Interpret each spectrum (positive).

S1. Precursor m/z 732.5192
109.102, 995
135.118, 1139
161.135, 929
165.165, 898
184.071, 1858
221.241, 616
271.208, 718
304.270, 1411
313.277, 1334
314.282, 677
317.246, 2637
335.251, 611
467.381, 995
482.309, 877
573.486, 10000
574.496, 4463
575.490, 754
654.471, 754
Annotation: Tentative composition C39H75NO9P+. Class: Glycerophospholipids. RT 8.2 min.

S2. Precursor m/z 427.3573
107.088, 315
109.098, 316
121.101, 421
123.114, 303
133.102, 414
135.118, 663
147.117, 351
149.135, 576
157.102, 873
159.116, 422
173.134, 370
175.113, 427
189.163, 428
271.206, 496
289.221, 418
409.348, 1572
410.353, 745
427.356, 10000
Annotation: Neutral losses: H2O to 409.348. C29H47O2+; most likely C29H46O2 as [M+H]+. No structure assigned. Class: Steroids and steroid derivatives. RT 8.5 min.

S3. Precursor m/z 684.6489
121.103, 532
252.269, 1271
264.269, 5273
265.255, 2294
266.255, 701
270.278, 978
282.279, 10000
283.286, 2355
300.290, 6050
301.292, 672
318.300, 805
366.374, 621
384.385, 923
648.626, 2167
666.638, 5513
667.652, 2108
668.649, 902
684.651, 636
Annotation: Neutral losses: H2O to 666.638, 2 H2O to 648.626. A weak lead: Cer 42:0;O4, C42H85NO5, [M+H]+. RT 9.4 min.

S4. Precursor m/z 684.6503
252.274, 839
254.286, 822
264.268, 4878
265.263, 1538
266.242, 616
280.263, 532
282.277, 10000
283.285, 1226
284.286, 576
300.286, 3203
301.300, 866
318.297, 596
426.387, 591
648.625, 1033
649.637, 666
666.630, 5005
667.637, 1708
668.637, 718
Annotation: Likely the lipid Cer 42:0;O4 (C42H85NO5, [M+H]+). A better scan would help confirm this. RT 9.3 min.

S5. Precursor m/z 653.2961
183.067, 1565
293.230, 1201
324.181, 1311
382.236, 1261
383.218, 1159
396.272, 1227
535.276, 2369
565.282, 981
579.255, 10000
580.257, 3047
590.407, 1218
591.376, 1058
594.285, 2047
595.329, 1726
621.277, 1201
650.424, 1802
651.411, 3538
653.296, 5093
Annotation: Tentative composition C37H41N4O7+. RT 8.4 min.

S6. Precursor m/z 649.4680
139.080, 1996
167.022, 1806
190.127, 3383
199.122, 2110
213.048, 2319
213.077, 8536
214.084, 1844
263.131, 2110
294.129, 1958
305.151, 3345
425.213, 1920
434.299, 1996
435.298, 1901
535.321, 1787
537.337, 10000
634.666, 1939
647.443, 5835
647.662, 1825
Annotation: No confident formula. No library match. RT 9.4 min.

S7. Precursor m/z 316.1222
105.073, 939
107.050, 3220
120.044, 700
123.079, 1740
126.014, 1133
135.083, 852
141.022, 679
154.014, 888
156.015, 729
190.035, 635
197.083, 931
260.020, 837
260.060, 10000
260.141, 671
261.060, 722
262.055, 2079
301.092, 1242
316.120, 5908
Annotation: Neutral losses: C4H8 to 260.060. The ion is C17H19ClN3O+. A better scan would help confirm this. RT 8.3 min.

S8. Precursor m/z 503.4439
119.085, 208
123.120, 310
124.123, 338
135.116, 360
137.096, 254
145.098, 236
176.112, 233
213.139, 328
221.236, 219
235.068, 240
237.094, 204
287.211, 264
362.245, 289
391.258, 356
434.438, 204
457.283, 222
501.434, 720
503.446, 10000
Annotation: Small ions: 119.085 C9H11+. No confident formula. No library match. RT 9.0 min.

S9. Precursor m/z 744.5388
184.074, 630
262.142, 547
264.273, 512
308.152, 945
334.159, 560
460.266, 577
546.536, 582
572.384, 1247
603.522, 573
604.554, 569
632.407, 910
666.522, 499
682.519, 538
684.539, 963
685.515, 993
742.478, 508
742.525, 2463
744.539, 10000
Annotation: Neutral losses: C2H8NO4P to 603.522. No confident formula. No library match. RT 9.4 min.

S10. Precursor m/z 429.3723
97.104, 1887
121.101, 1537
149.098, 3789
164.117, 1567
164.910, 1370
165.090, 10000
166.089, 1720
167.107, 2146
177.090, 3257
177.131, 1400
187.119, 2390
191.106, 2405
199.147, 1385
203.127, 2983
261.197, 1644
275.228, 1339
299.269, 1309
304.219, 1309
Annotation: Tentative composition C29H49O2+. RT 9.2 min.

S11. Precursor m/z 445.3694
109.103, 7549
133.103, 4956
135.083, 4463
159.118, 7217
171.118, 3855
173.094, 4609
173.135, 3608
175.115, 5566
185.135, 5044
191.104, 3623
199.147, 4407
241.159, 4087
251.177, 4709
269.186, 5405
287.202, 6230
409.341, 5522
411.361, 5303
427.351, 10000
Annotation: Tentative composition C29H49O3+. A better scan would help confirm this. Much of the strong signal is not assigned to this ion. RT 8.4 min.

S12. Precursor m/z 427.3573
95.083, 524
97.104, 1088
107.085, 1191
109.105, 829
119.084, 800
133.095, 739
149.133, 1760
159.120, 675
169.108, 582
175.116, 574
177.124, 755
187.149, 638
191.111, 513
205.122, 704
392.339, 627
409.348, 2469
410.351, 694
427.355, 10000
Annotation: Neutral losses: H2O to 409.348. The ion is C29H47O2+. RT 8.5 min.

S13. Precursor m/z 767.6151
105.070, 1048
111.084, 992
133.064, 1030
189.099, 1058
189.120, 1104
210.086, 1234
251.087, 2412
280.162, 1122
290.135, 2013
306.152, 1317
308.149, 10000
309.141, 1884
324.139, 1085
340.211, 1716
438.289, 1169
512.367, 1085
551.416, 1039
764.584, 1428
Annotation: Small ions: 105.070 C8H9+. No confident formula. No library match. RT 9.5 min.

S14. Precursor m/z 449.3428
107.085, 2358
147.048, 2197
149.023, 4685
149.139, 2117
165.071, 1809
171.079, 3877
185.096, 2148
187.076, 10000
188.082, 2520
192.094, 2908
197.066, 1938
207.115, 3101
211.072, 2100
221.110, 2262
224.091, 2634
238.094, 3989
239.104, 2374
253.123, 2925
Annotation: Small ions: 149.139 C5H17N4O+, 107.085 C8H11+. No confident formula. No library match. RT 9.0 min.

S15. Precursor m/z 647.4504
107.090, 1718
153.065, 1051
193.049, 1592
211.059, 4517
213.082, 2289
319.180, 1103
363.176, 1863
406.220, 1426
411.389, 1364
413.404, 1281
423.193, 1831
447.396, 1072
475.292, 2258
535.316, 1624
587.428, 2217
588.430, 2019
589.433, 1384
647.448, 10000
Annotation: Neutral losses: C2H4O2 to 587.428. No confident formula. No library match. RT 9.5 min.

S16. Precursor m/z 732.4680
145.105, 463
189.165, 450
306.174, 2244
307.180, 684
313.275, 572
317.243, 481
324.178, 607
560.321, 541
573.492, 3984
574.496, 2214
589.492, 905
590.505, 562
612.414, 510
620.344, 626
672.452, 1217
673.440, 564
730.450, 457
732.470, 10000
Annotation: No confident formula. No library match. RT 8.3 min.

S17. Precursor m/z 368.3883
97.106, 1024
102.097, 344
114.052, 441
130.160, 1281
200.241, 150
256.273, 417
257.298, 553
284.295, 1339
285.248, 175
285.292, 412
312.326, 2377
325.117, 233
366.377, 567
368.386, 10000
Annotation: Neutral losses: C4H8 to 312.326. Tentative composition C24H50NO+. A better scan would help confirm this. RT 9.3 min.

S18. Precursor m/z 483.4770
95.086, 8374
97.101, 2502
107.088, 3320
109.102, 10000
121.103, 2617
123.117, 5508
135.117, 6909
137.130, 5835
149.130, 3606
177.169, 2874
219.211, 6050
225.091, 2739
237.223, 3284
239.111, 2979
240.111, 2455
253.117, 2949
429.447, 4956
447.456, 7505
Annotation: Neutral losses: 2 H2O to 447.456, 3 H2O to 429.447. Tentative composition C31H63O3+. RT 9.0 min.

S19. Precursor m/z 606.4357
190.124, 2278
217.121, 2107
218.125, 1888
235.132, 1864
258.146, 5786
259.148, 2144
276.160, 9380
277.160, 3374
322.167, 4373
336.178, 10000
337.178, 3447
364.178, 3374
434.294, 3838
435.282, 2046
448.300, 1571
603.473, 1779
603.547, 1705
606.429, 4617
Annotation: No confident formula. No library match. RT 8.6 min.

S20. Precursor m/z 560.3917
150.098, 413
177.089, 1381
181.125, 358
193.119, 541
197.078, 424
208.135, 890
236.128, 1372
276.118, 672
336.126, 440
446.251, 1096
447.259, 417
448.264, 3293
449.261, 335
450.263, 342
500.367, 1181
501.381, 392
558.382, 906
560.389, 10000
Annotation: Neutral losses: C2H4O2 to 500.367. C31H55NNaO6+; most likely C31H55NO6 as [M+Na]+. No structure assigned. A better scan would help confirm this. RT 8.3 min.

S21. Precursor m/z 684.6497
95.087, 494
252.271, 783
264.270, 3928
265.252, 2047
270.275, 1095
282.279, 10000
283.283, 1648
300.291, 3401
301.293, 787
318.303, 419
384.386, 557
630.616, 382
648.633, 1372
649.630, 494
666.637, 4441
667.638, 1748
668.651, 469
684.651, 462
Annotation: Neutral losses: H2O to 666.637. A weak lead: Cer 42:0;O4, C42H85NO5, [M+H]+. RT 9.4 min.

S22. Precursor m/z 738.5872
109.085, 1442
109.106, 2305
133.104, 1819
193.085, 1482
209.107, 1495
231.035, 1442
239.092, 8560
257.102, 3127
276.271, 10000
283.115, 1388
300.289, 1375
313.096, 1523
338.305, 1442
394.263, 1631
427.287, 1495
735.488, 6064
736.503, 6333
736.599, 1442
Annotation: Tentative composition C43H80NO8+. Much of the strong signal is not assigned to this ion. RT 9.3 min.

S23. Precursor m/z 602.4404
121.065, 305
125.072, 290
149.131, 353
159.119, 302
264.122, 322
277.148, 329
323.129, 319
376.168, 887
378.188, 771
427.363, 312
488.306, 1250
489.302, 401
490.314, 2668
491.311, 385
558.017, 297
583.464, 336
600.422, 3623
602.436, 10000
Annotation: Tentative composition C34H61NNaO6+. A better scan would help confirm this. RT 8.9 min.

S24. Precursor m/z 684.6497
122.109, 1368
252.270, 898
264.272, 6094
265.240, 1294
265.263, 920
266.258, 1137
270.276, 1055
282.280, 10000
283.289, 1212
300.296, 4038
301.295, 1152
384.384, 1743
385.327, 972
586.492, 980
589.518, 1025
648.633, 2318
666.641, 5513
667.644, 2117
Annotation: Neutral losses: H2O to 666.641. A weak lead: Cer 42:0;O4, C42H85NO5, [M+H]+. RT 9.3 min.

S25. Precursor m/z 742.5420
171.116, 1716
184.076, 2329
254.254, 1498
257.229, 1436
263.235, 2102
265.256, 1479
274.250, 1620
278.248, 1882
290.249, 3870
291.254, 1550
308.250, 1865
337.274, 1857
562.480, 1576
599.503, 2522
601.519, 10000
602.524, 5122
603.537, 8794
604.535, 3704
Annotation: Neutral losses: C2H8NO4P to 601.519, C6H12O6 to 562.480. Tentative composition C41H77NO8P+. Class: Glycerophospholipids. RT 8.2 min.

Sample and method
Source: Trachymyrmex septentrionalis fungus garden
Instrument: maXis
Study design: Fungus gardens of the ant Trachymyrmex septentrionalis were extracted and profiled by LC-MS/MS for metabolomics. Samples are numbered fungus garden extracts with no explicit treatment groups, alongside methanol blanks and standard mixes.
This injection: extract: DCM:MeOH 2:1; material: fungus garden; method: C18 UHPLC, maXis Q-TOF ESI
Project: 20180213 NSF FGA metadata MassIVE
Keywords: Fungus-growing Ants, Trachymyrmex septentrionalis
Accession: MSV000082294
